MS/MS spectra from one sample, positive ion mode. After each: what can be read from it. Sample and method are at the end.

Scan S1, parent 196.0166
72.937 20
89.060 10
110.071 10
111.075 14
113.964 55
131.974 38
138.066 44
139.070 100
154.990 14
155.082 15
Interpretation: Likely inorganic or metal-containing ion. (p = 0.80). Elutes at 328 s.

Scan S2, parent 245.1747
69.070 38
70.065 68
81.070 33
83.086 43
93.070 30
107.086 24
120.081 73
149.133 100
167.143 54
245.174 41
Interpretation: Low-mass fragments fit 167.143 C11H19O+, 120.081 C8H10N+, 83.086 C6H11+, 81.070 C6H9+, 70.065 C4H8N+, 69.070 C5H9+. Commonly read as 120.081 (phenylalanine immonium), 70.065 (proline immonium), though other structures fit. Elutes at 330 s.

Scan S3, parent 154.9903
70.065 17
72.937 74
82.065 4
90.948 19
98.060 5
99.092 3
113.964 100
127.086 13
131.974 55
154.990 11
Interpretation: Likely inorganic or metal-containing ion. (p = 0.80). Elutes at 332 s.

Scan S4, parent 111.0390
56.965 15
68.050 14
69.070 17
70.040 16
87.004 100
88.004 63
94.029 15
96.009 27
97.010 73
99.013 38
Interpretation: No confident match or formula. Elutes at 333 s.

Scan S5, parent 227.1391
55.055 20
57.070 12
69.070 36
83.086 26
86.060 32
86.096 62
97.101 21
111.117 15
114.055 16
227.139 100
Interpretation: [M+H]+ of C11H18N2O3; a weak lead is cyclo(L-Leu-L-4-Hyp), CC(C)CC1NC(=O)C2CC(O)CN2C1=O or something close to it. (p = 0.51). Elutes at 338 s.
Assigned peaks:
  m/z 55.055 C4H7+
  m/z 57.070 C4H9+
  m/z 69.070 C5H9+
  m/z 83.086 C6H11+
  m/z 86.060 C4H8NO+
  m/z 86.096 C5H12N+
  m/z 97.101 C7H13+
  m/z 111.117 C8H15+
  m/z 114.055 C5H8NO2+
  m/z 227.139 C11H19N2O3+ (precursor)
Candidates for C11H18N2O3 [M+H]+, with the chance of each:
  cyclo(L-Leu-L-4-Hyp), CC(C)CC1NC(=O)C2CC(O)CN2C1=O (10%)
  CC(C)CC1NC(=O)C2C(O)CCN2C1=O (6%)
  CCC(C)C1NC(=O)C2CC(O)CN2C1=O (5%)
  CCC(C)C1NC(=O)C2C(O)CCN2C1=O (5%)
  other (74%)

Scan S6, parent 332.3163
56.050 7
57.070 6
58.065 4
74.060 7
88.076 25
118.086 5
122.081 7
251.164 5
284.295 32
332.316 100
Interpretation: Tentative composition C19H42NO3+. (p = 0.82). Elutes at 338 s.
Assigned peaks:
  m/z 56.050 C3H6N+
  m/z 57.070 C4H9+
  m/z 58.065 C3H8N+
  m/z 74.060 C3H8NO+
  m/z 88.076 C4H10NO+
  m/z 118.086 C5H12NO2+
  m/z 122.081 C4H12NO3+
  m/z 284.295 C18H38NO+ (loss of CH4O2)
  m/z 332.316 C19H42NO3+ (precursor)
Candidates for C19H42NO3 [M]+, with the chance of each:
  CCCCCCCCCCCCCCC[N+](O)(CCO)CCO (in silico) (14%)
  other (86%)

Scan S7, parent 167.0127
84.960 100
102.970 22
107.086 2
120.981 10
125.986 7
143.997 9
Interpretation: Likely inorganic or metal-containing ion. (p = 0.80). Elutes at 339 s.

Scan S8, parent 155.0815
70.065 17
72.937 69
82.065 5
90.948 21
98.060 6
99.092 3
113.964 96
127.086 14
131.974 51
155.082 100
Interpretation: Ion formula C7H11N2O2+; adduct and structure open. Some main peaks are unassigned, so the spectrum may be mixed. Elutes at 340 s.

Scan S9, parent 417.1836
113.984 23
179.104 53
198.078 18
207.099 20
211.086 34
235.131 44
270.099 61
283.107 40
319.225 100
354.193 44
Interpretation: No confident match or formula. Elutes at 340 s.

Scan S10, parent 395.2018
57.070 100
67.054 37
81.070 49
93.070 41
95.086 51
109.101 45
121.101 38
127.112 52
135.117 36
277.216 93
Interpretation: Low-mass fragments fit 135.117 C10H15+, 109.101 C8H13+, 95.086 C7H11+, 93.070 C7H9+, 81.070 C6H9+, 67.054 C5H7+, 57.070 C4H9+. Tentative formulas, best first: C20H31N2O4S+ (score 0.15, explains 92%). Elutes at 342 s.

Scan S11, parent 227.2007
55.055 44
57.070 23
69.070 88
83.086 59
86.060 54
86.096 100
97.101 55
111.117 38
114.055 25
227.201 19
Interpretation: Low-mass fragments fit 111.117 C8H15+, 97.101 C7H13+, 83.086 C6H11+, 69.070 C5H9+, 57.070 C4H9+, 55.055 C4H7+. Elutes at 343 s.

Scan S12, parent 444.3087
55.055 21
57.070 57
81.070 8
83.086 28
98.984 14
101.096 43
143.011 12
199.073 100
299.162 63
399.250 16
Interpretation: C20H47NO7P+; most likely C20H43O7P as [M+NH4]+. No structure assigned. (p = 0.87). Elutes at 344 s.
Assigned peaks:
  m/z 55.055 C4H7+
  m/z 57.070 C4H9+
  m/z 81.070 C6H9+
  m/z 83.086 C6H11+
  m/z 98.984 H4O4P+
  m/z 101.096 C6H13O+
  m/z 143.011 C2H8O5P+
  m/z 199.073 C6H16O5P+
  m/z 299.162 C12H28O6P+
  m/z 399.250 C18H40O7P+ (loss of C2H7N)

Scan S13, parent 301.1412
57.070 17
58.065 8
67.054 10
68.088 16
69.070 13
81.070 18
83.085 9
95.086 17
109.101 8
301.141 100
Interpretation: C16H22NaO4+; most likely C16H22O4 as [M+Na]+. No structure assigned. (p = 0.74). Elutes at 348 s.
Assigned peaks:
  m/z 57.070 C4H9+
  m/z 67.054 C5H7+
  m/z 69.070 C5H9+
  m/z 81.070 C6H9+
  m/z 83.085 C6H11+
  m/z 95.086 C7H11+
  m/z 109.101 C8H13+
  m/z 301.141 C16H22NaO4+ (precursor)

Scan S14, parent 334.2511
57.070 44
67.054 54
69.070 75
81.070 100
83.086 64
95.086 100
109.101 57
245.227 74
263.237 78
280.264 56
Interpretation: Low-mass fragments fit 109.101 C8H13+, 95.086 C7H11+, 83.086 C6H11+, 81.070 C6H9+, 69.070 C5H9+, 67.054 C5H7+, 57.070 C4H9+. Elutes at 353 s.

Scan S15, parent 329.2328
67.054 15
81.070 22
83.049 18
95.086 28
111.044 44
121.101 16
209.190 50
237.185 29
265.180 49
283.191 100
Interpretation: C18H33O5+; most likely C18H32O5 as [M+H]+. No structure assigned. (p = 0.87). Elutes at 354 s.
Assigned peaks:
  m/z 67.054 C5H7+
  m/z 81.070 C6H9+
  m/z 83.049 C5H7O+
  m/z 95.086 C7H11+
  m/z 111.044 C6H7O2+
  m/z 209.190 C14H25O+
  m/z 237.185 C15H25O2+ (loss of C3H8O3)
  m/z 265.180 C16H25O3+ (loss of C2H8O2)
  m/z 283.191 C16H27O4+ (loss of C2H6O)

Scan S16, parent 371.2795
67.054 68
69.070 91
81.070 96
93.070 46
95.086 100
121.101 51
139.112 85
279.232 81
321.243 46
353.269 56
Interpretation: Ion formula C21H39O5+; adduct and structure open. (p = 0.99). Elutes at 354 s.
Assigned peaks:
  m/z 67.054 C5H7+
  m/z 69.070 C5H9+
  m/z 81.070 C6H9+
  m/z 93.070 C7H9+
  m/z 95.086 C7H11+
  m/z 139.112 C9H15O+
  m/z 279.232 C18H31O2+ (loss of C3H8O3)
  m/z 321.243 C20H33O3+ (loss of CH6O2)
  m/z 353.269 C21H37O4+ (loss of H2O)

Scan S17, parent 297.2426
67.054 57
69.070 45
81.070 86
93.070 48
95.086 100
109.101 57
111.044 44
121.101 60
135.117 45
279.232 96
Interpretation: A weak lead: FA 18:1;O2, C18H34O4, [M+H-H2O]+. (p = 0.54). Elutes at 356 s.
Assigned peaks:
  m/z 67.054 C5H7+
  m/z 69.070 C5H9+
  m/z 81.070 C6H9+
  m/z 93.070 C7H9+
  m/z 95.086 C7H11+
  m/z 109.101 C8H13+
  m/z 111.044 C6H7O2+
  m/z 135.117 C10H15+
  m/z 279.232 C18H31O2+ (loss of H2O)

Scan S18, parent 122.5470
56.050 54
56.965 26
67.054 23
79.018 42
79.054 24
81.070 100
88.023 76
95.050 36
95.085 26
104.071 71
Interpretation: Unknown. Elutes at 361 s.

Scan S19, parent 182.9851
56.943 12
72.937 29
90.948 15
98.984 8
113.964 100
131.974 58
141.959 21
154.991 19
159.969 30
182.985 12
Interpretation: Losses from the precursor: CO to 154.991. Elutes at 364 s.

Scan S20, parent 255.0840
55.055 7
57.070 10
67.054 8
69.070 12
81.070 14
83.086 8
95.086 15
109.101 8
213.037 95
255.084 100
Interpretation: Losses from the precursor: C3H6 to 213.037. Tentative formulas, best first: C16H15OS+ (score 0.50, explains 96%); C10H16NaO6+ (score 0.22, explains 96%). Top candidate: [M+H]+ of C16H14OS. If C16H15OS+: peaks explained: 213.037 C13H9OS+, 81.070 C6H9+, 69.070 C5H9+, 67.054 C5H7+, 57.070 C4H9+, 55.055 C4H7+. Elutes at 365 s.

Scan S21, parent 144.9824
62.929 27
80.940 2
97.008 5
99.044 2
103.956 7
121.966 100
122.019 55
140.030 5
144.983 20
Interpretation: Likely inorganic or metal-containing ion. This scan alone may not settle the call. (p = 0.78). Elutes at 366 s.

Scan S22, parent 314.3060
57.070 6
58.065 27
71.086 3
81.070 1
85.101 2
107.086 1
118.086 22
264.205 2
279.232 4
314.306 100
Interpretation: C19H40NO2+; most likely C19H40NO2 as [M]+. No structure assigned. (p = 0.82). Elutes at 368 s.
Assigned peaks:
  m/z 57.070 C4H9+
  m/z 58.065 C3H8N+
  m/z 71.086 C5H11+
  m/z 81.070 C6H9+
  m/z 85.101 C6H13+
  m/z 118.086 C5H12NO2+
  m/z 314.306 C19H40NO2+ (precursor)
Candidates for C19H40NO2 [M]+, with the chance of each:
  (2-methoxy-2-oxoethyl)-dimethyl-tetradecylazanium, CCCCCCCCCCCCCC[N+](C)(C)CC(=O)OC (34%)
  other (66%)

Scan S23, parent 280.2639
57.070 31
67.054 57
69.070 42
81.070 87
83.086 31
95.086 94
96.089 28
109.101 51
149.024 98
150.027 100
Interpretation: Ion formula C18H34NO+; adduct and structure open. (p = 0.97). Elutes at 369 s.
Assigned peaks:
  m/z 57.070 C4H9+
  m/z 67.054 C5H7+
  m/z 69.070 C5H9+
  m/z 81.070 C6H9+
  m/z 83.086 C6H11+
  m/z 95.086 C7H11+
  m/z 109.101 C8H13+

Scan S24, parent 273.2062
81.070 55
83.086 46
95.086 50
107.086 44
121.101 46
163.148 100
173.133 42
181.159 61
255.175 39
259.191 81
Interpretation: C15H29O4+; most likely C15H28O4 as [M+H]+. No structure assigned. Likely class: Fatty Acyls. (p = 0.97). Elutes at 369 s.
Assigned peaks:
  m/z 81.070 C6H9+
  m/z 83.086 C6H11+
  m/z 95.086 C7H11+
  m/z 107.086 C8H11+
  m/z 163.148 C12H19+
  m/z 173.133 C13H17+
  m/z 181.159 C12H21O+ (loss of C3H8O3)
  m/z 259.191 C14H27O4+ (loss of CH2)
Candidates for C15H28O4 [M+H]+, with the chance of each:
  Dimethyl brassylate, COC(=O)CCCCCCCCCCCC(=O)OC (15%)
  other (85%)

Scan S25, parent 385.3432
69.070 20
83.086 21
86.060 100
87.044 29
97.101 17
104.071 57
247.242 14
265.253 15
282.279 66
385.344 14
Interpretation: Tentative formulas, best first: C22H45N2O3+ (score 0.54, explains 96%). Top candidate: [M+H]+ of C22H44N2O3. If C22H45N2O3+: fragment formulas: 282.279 C18H36NO+, 265.253 C18H33O+, 104.071 C4H10NO2+, 97.101 C7H13+, 87.044 C4H7O2+, 86.060 C4H8NO+, 83.086 C6H11+, 69.070 C5H9+. Elutes at 370 s.

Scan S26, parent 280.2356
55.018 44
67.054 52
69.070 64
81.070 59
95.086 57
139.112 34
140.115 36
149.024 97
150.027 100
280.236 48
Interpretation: Ion formula C18H31O2+; adduct and structure open. The selected precursor is its M+1 isotope peak. (p = 0.96). Elutes at 375 s.

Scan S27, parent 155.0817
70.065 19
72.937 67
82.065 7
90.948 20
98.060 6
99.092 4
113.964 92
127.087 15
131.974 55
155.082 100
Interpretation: Ion formula C7H11N2O2+; adduct and structure open. Some main peaks are unassigned, so the spectrum may be mixed. Elutes at 376 s.

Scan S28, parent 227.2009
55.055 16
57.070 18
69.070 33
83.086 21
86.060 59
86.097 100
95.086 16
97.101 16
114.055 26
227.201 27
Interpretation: Low-mass fragments fit 97.101 C7H13+, 95.086 C7H11+, 83.086 C6H11+, 69.070 C5H9+, 57.070 C4H9+, 55.055 C4H7+. Elutes at 376 s.

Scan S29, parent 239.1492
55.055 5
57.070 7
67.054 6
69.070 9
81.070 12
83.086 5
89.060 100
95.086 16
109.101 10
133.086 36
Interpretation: [M+H]+ of C10H22O6, probably pentaethylene glycol, OCCOCCOCCOCCOCCO. Likely class: Organooxygen compounds. (p = 0.85). Elutes at 378 s.
Assigned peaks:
  m/z 55.055 C4H7+
  m/z 57.070 C4H9+
  m/z 67.054 C5H7+
  m/z 69.070 C5H9+
  m/z 81.070 C6H9+
  m/z 83.086 C6H11+
  m/z 89.060 C4H9O2+
  m/z 95.086 C7H11+
  m/z 109.101 C8H13+
  m/z 133.086 C6H13O3+
Candidates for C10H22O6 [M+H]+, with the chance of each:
  pentaethylene glycol, OCCOCCOCCOCCOCCO (85%)
  other (15%)

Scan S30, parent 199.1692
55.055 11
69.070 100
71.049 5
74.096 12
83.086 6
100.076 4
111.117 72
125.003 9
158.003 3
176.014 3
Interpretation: C12H23O2+; most likely C12H22O2 as [M+H]+. No structure assigned. (p = 0.88). Elutes at 389 s.
Assigned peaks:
  m/z 55.055 C4H7+
  m/z 69.070 C5H9+
  m/z 71.049 C4H7O+
  m/z 83.086 C6H11+
  m/z 111.117 C8H15+ (loss of C4H8O2)

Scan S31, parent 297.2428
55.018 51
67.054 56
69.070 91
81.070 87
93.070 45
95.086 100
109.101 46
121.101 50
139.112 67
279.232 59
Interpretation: Likely the lipid FA 18:2;O (C18H32O3, [M+H]+). (p = 0.86). Elutes at 390 s.
Assigned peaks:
  m/z 55.018 C3H3O+
  m/z 67.054 C5H7+
  m/z 69.070 C5H9+
  m/z 81.070 C6H9+
  m/z 93.070 C7H9+
  m/z 95.086 C7H11+
  m/z 109.101 C8H13+
  m/z 139.112 C9H15O+
  m/z 279.232 C18H31O2+ (loss of H2O)

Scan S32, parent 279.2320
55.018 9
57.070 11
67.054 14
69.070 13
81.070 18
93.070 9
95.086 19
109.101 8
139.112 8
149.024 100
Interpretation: Ion formula C18H31O2+; adduct and structure open. Some main peaks are unassigned, so the spectrum may be mixed. Elutes at 390 s.

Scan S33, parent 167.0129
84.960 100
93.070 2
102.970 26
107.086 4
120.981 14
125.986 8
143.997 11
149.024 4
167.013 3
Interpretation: Likely inorganic or metal-containing ion. (p = 0.80). Elutes at 392 s.

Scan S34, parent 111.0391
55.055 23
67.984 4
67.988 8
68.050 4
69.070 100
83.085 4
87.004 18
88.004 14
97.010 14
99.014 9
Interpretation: Not annotated. Elutes at 393 s.

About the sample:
Source given for the study: community of bacterial strains
MS platform: Q Exactive Plus
Study design: Bacterial strains were isolated from the Neptune's Cup sponge Cliona patera, grown in marine broth and extracted with ethyl acetate. Extracts of quorum sensing inhibitory strains were profiled by LC-MS/MS molecular networking to compare their chemistry.
Medium: marine broth
Setting: sponge inner cup
Method: Q Exactive Plus, C18, positive mode
Extract: ethyl acetate
Material: bacterial culture ethyl acetate extract
Study: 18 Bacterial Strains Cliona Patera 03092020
Tags: bacteria, marine, cliona patera
